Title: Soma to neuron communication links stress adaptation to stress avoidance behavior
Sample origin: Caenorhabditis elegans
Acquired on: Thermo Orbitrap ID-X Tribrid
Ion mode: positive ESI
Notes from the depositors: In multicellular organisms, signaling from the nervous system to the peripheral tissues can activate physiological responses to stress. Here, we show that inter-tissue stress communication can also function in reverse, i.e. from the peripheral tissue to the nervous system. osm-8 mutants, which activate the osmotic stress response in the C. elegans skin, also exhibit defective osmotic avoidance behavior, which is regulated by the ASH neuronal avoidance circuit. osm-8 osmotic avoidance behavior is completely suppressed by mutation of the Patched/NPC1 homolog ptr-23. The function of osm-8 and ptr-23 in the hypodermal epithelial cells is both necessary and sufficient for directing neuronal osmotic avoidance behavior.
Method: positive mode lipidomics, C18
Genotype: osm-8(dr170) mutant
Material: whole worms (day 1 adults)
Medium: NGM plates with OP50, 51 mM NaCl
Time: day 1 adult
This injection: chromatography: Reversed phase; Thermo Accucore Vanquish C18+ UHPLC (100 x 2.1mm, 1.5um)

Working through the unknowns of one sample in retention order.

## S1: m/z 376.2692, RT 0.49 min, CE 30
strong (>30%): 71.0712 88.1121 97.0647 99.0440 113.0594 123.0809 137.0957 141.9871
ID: Tentative composition C19H38NO6+. This scan alone may not settle the call. The spectrum may be mixed.
Peak formulas, by exact mass: m/z 137.0957 C9H13O+; m/z 123.0809 C8H11O+; m/z 113.0594 C6H9O2+; m/z 99.0440 C5H7O2+; m/z 97.0647 C6H9O+; m/z 88.1121 C5H14N+

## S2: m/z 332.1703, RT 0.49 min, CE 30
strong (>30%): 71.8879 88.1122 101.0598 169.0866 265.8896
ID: Tentative composition C15H26NO7+. This scan alone may not settle the call. The spectrum may be mixed.

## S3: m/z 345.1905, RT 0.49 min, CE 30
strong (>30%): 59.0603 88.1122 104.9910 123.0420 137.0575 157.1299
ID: Tentative composition C17H29O7+. This ion alone may not settle the call. Much of the strong signal is not assigned to this ion. The spectrum may be mixed.

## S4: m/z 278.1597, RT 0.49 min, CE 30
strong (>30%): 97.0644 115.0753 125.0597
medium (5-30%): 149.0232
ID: Tentative composition C12H24NO6+.
Peak formulas, by exact mass: m/z 149.0232 C8H5O3+; m/z 125.0597 C7H9O2+; m/z 115.0753 C6H11O2+; m/z 97.0644 C6H9O+

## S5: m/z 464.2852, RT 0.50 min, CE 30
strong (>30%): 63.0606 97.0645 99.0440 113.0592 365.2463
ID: Ion C22H42NO9+, likely [M+NH4]+ of C22H38O9; structure open. This scan alone may not settle the call.
Peak formulas, by exact mass: m/z 113.0592 C6H9O2+; m/z 99.0440 C5H7O2+; m/z 97.0645 C6H9O+

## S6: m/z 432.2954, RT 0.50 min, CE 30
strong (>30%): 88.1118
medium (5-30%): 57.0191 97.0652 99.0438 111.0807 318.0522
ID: Tentative composition C22H42NO7+. This scan alone may not settle the call. The spectrum may be mixed.
Peak formulas, by exact mass: m/z 111.0807 C7H11O+; m/z 99.0438 C5H7O2+; m/z 97.0652 C6H9O+; m/z 88.1118 C5H14N+

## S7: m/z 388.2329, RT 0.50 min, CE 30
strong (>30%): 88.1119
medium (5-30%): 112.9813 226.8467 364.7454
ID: Tentative composition C19H34NO7+. This scan alone may not settle the call. The spectrum may be mixed.
Peak formulas, by exact mass: m/z 88.1119 C5H14N+

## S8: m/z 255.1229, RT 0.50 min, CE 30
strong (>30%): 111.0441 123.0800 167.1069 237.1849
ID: Tentative composition C13H19O5+. This ion alone may not settle the call. The spectrum may be mixed.
Peak formulas, by exact mass: m/z 167.1069 C10H15O2+; m/z 123.0800 C8H11O+; m/z 111.0441 C6H7O2+
